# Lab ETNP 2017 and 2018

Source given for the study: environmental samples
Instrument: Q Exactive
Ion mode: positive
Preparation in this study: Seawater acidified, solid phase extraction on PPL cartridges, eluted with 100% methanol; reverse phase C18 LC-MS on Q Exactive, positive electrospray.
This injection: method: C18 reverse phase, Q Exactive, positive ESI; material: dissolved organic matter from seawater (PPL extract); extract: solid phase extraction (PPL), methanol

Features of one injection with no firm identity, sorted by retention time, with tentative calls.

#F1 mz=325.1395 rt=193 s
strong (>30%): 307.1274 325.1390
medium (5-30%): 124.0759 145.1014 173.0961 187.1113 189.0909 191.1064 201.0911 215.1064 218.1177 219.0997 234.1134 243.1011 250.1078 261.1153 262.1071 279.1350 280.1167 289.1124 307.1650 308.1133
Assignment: Neutral losses: NH3 to 308.1133, CH2O2 to 279.1350, C2H5NO2 to 250.1078. Peaks explained: 308.1133 C15H18NO6+, 279.1350 C14H19N2O4+, 262.1071 C14H16NO4+, 250.1078 C13H16NO4+, 201.0911 C13H13O2+, 173.0961 C12H13O+. Tentative composition C15H21N2O6+.

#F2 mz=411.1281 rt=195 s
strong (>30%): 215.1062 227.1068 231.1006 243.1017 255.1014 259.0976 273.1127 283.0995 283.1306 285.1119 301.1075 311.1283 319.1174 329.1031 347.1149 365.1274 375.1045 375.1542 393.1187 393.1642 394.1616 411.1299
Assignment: Neutral losses: H2O to 393.1187. Fragments: 393.1187 C19H21O9+, 329.1031 C18H17O6+. Likely formula C19H22O10 ([M+H]+, ion C19H23O10+).

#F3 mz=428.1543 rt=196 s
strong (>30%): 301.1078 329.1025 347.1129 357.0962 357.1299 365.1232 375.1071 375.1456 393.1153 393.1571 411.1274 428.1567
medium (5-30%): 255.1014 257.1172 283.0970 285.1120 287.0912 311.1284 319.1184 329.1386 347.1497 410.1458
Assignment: Neutral losses: NH3 to 411.1274. Assigned ions: 375.1071 C19H19O8+, 365.1232 C18H21O8+, 347.1129 C18H19O7+, 329.1025 C18H17O6+. Ion formula C19H26NO10+; adduct and structure open.

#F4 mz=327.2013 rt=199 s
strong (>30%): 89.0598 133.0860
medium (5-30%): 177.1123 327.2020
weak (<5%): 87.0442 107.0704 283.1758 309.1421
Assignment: Fragments: 177.1123 C8H17O4+, 133.0860 C6H13O3+, 89.0598 C4H9O2+. [M+H]+ of C14H30O8; probably heptaethylene glycol, OCCOCCOCCOCCOCCOCCOCCO or a near isomer.
Structure candidates for C14H30O8 [M+H]+, most likely first: heptaethylene glycol, OCCOCCOCCOCCOCCOCCOCCO, p=0.14; something else, p=0.86

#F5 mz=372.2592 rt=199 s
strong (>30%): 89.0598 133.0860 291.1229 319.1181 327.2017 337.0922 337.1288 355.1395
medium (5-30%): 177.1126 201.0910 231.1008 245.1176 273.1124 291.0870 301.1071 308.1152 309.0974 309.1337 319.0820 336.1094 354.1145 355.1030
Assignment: Neutral losses: C2H7N to 327.2017. Tentative composition C16H38NO8+. This scan alone may not settle the call. Some main peaks are unassigned, so the spectrum may be mixed.

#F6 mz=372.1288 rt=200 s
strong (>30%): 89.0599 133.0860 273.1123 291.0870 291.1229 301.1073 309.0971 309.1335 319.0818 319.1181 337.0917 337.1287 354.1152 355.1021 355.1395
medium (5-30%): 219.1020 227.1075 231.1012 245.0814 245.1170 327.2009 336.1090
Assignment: Neutral losses: NH3 to 355.1021, H2O + NH3 to 337.0917, 2 H2O to 336.1090. Fragments: 337.0917 C16H17O8+, 309.0971 C15H17O7+, 89.0599 C4H9O2+. Ion formula C16H22NO9+; adduct and structure open.

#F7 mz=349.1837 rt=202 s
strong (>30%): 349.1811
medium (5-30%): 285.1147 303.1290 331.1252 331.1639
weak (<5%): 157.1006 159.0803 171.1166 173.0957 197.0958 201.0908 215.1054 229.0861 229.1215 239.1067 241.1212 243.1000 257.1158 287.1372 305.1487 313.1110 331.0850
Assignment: Small ions: 173.0957 C12H13O+, 171.1166 C13H15+, 159.0803 C11H11O+.

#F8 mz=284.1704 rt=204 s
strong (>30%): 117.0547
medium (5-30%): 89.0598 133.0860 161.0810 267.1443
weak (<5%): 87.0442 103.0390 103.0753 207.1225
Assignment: Neutral losses: NH3 to 267.1443. Fragment formulas: 267.1443 C11H23O7+, 117.0547 C5H9O3+, 89.0598 C4H9O2+. [M+NH4]+ of C11H22O7; best candidate, uncertain: COC(=O)COCCOCCOCCOCCO. Class: Carboxylic acids and derivatives.
Structure candidates for C11H22O7 [M+NH4]+, most likely first: COC(=O)COCCOCCOCCOCCO, p=0.69; something else, p=0.31

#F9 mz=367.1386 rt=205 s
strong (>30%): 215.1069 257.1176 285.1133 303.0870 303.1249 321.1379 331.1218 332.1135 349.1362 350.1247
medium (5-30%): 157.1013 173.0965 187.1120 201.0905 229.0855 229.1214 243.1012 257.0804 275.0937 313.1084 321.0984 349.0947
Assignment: Small ions: 157.1013 C12H13+.

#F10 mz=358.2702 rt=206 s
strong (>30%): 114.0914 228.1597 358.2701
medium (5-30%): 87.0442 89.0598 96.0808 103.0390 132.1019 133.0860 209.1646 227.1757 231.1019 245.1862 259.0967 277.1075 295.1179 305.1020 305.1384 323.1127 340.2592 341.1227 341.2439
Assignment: Neutral losses: NH3 to 341.2439, H2O to 340.2592. Peaks explained: 341.2439 C18H33N2O4+, 245.1862 C12H25N2O3+, 228.1597 C12H22NO3+, 114.0914 C6H12NO+. [M+H]+ of C18H35N3O4; best candidate, uncertain: 6-[6-(6-aminohexanoylamino)hexanoylamino]hexanoic acid, NCCCCCC(=O)NCCCCCC(=O)NCCCCCC(=O)O.
Structure candidates for C18H35N3O4 [M+H]+, most likely first: 6-[6-(6-aminohexanoylamino)hexanoylamino]hexanoic acid, NCCCCCC(=O)NCCCCCC(=O)NCCCCCC(=O)O, p=0.67; something else, p=0.33

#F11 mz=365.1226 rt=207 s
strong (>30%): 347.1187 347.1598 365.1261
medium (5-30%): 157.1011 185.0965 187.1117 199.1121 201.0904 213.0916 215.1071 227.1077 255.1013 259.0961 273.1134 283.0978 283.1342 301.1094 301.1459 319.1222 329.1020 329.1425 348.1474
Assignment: Neutral losses: 2 H2O to 329.1020. Small ions: 157.1011 C12H13+.

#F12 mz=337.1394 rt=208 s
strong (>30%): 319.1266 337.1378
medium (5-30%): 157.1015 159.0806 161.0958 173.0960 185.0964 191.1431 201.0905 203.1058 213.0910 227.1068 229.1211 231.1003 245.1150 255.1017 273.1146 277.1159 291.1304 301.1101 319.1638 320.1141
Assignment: Neutral losses: NH3 to 320.1141. Fragments: 227.1068 C15H15O2+, 185.0964 C13H13O+, 173.0960 C12H13O+. Tentative composition C16H21N2O6+.

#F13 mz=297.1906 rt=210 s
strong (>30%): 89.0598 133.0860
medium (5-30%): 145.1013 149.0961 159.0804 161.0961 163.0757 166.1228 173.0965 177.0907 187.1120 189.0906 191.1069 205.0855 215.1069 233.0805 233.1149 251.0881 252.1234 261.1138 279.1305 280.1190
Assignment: Small ions: 166.1228 C10H16NO+, 133.0860 C6H13O3+, 89.0598 C4H9O2+. Possible markers: 133.0860 (polyethylene glycol unit), 89.0598 (polyethylene glycol unit).

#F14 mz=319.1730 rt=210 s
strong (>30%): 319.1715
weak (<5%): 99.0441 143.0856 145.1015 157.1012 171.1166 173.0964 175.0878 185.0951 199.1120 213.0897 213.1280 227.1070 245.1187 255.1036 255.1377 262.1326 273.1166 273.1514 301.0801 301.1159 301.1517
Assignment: Ion formula C13H28NaO7+; adduct and structure open. This ion alone may not settle the call.

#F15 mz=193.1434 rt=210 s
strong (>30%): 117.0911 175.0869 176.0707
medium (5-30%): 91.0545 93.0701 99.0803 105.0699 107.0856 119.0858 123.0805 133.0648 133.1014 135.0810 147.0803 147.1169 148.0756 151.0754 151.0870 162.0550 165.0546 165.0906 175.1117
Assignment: Peaks explained: 117.0911 C6H13O2+, 105.0699 C8H9+, 91.0545 C7H7+. Likely formula C9H20O4 ([M+H]+, ion C9H21O4+).

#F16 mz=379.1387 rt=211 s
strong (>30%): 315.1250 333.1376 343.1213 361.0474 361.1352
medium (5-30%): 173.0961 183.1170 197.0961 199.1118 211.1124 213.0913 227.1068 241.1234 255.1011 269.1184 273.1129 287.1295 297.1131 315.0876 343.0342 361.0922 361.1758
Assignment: Unassigned.

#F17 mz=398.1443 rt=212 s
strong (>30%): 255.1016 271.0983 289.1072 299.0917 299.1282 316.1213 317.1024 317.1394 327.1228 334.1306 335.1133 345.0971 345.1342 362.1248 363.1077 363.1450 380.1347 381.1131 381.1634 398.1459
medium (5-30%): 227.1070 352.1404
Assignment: Neutral losses: H2O to 380.1347, H2O + NH3 to 363.1077. Assigned ions: 380.1347 C18H22NO8+, 363.1077 C18H19O8+, 335.1133 C17H19O7+. Ion formula C18H24NO9+; adduct and structure open.

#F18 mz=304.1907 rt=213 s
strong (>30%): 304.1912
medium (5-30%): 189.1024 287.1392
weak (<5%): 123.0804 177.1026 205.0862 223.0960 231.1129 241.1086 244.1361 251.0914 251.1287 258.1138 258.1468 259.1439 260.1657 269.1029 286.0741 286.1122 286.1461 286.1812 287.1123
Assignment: Tentative composition C18H26NO3+. This ion alone may not settle the call.

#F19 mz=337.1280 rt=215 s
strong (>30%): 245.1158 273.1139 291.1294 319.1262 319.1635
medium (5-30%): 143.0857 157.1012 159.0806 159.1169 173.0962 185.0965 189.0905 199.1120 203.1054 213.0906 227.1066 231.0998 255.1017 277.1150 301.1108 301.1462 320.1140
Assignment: Small ions: 159.1169 C12H15+, 157.1012 C12H13+, 143.0857 C11H11+.

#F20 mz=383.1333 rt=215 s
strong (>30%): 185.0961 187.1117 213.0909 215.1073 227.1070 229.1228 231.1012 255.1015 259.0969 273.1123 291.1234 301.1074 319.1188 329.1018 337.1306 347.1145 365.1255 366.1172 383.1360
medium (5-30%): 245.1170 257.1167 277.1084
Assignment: Neutral losses: 3 H2O to 329.1018. Likely formula C18H22O9 ([M+H]+, ion C18H23O9+).

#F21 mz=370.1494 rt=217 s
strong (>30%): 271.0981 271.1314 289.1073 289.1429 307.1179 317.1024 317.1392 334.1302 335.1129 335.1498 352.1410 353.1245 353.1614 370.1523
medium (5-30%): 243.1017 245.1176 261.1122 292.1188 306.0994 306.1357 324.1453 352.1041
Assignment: Neutral losses: H2O + NH3 to 335.1129, CH2O2 to 324.1453. Fragment formulas: 335.1129 C17H19O7+, 317.1024 C17H17O6+, 289.1073 C16H17O5+. Ion formula C17H24NO8+; adduct and structure open.

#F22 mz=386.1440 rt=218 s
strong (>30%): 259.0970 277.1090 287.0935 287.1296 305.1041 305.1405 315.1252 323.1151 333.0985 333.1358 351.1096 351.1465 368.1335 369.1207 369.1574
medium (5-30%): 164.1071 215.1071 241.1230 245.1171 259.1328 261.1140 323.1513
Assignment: Neutral losses: H2O to 368.1335. Ion formula C17H24NO9+; adduct and structure open. This scan alone may not settle the call.
